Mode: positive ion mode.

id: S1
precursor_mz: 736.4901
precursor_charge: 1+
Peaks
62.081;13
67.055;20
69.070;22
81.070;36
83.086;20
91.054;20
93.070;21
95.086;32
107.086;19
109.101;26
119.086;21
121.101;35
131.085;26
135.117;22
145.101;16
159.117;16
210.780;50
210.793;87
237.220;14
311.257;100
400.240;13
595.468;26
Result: Likely formula C41H67O8P ([M+NH4]+, ion C41H71NO8P+). RT = 8.9 min CE 30.
Peaks:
  67.055 C5H7+
  69.070 C5H9+
  81.070 C6H9+
  83.086 C6H11+
  91.054 C7H7+
  93.070 C7H9+
  95.086 C7H11+
  107.086 C8H11+
  109.101 C8H13+
  119.086 C9H11+
  121.101 C9H13+
  131.085 C10H11+
  135.117 C10H15+
  145.101 C11H13+
  159.117 C12H15+

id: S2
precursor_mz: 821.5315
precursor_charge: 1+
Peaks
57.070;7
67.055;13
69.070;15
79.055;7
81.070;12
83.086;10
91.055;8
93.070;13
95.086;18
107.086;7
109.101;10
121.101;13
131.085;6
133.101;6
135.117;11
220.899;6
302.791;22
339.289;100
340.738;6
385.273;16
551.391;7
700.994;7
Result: Best ion formula, uncertain: C46H78O10P+. RT = 8.9 min CE 30.

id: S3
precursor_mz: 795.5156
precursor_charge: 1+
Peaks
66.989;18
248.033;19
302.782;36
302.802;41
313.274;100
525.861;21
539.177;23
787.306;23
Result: Best ion formula, uncertain: C44H76O10P+. Another ion of the same compound would help confirm this. Some main peaks are unassigned, so the spectrum may be mixed. RT = 8.8 min CE 30.

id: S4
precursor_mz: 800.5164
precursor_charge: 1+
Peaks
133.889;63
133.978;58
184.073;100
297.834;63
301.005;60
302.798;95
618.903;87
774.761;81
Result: The ion is C44H76NNaO8P+. Another ion of the same compound would help confirm this. Some main peaks are unassigned, so the spectrum may be mixed. RT = 8.7 min CE 30.

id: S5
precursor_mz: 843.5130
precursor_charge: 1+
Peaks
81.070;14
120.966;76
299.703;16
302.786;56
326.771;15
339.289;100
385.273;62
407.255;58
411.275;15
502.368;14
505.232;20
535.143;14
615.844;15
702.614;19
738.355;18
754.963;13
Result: Best ion formula, uncertain: C46H77NaO10P+. Another ion of the same compound would help confirm this. RT = 8.9 min CE 30.

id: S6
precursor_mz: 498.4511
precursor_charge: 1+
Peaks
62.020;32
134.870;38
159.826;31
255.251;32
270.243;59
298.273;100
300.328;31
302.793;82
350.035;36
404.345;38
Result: Best ion formula, uncertain: C30H60NO4+. Some main peaks are unassigned, so the spectrum may be mixed. RT = 8.8 min CE 30.

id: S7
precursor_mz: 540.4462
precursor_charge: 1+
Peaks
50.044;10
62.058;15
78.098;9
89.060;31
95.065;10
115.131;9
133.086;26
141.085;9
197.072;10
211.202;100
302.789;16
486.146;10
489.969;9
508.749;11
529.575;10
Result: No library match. No confident formula. RT = 8.9 min CE 30.

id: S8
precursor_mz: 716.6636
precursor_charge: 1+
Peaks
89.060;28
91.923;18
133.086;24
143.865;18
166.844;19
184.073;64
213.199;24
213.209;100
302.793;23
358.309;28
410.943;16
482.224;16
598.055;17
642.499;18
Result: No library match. No confident formula. The spectrum may be mixed. RT = 8.9 min CE 30.

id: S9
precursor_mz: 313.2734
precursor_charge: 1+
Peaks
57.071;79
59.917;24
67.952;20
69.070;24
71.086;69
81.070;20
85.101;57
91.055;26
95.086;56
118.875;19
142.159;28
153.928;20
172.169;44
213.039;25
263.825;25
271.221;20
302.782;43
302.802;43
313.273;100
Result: Likely formula C19H36O3 ([M+H]+, ion C19H37O3+). RT = 8.7 min CE 30.
Peaks:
  57.071 C4H9+
  69.070 C5H9+
  71.086 C5H11+
  81.070 C6H9+
  85.101 C6H13+
  91.055 C7H7+
  95.086 C7H11+
  313.273 C19H37O3+ precursor

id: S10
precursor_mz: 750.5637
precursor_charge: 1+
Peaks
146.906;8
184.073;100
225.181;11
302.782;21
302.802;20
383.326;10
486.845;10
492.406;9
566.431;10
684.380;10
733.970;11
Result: Tentatively the lipid PS O-34:0 (C40H80NO9P, [M+H]+). RT = 8.9 min CE 30.
Peaks:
  184.073 C5H15NO4P+

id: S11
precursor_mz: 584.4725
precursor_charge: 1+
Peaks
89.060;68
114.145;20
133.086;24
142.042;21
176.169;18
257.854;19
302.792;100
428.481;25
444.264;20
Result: Best ion formula, uncertain: C30H66NO9+. Some main peaks are unassigned, so the spectrum may be mixed. RT = 8.8 min CE 30.

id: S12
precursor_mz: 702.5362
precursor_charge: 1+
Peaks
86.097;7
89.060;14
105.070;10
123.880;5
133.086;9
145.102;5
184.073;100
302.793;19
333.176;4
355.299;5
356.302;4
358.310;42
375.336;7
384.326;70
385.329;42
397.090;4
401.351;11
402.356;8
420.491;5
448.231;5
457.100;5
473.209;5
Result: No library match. No confident formula. The spectrum may be mixed. RT = 8.9 min CE 30.

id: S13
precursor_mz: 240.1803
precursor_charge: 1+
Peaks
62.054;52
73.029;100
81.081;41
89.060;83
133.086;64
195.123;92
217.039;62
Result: Best ion formula, uncertain: C10H26NO5+. The spectrum may be mixed. RT = 8.8 min CE 30.
Possible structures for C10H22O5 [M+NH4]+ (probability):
  30% 3,6,9,12-Tetraoxatetradecan-1-ol, CCOCCOCCOCCOCCO
  70% not listed
Peaks:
  73.029 C3H5O2+ (loss of C7H21NO3)
  89.060 C4H9O2+ (loss of C6H17NO3)
  195.123 C8H19O5+ (loss of C2H7N)

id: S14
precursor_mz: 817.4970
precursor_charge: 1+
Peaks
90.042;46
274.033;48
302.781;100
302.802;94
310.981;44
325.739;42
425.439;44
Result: Best ion formula, uncertain: C44H75NaO10P+. Another ion of the same compound would help confirm this. Some main peaks are unassigned, so the spectrum may be mixed. RT = 8.8 min CE 30.

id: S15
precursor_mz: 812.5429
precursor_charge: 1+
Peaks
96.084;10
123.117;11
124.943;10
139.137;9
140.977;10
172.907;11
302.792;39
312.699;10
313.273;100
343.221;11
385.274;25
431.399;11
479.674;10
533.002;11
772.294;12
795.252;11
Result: Best ion formula, uncertain: C44H79NO10P+. RT = 8.8 min CE 30.

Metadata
MS platform: Thermo Q Exactive HF-X Orbitrap
Method: data-dependent MS2, positive mode
Run type: pooled QC
Sample: chromatography: Reversed phase; Thermo Accucore C30 (150 x 2.1mm,2.6um); material: Hep3B Cells
Project: Hep3B PNPLA3 wild type and PNPLA3(I148M) lipidomics
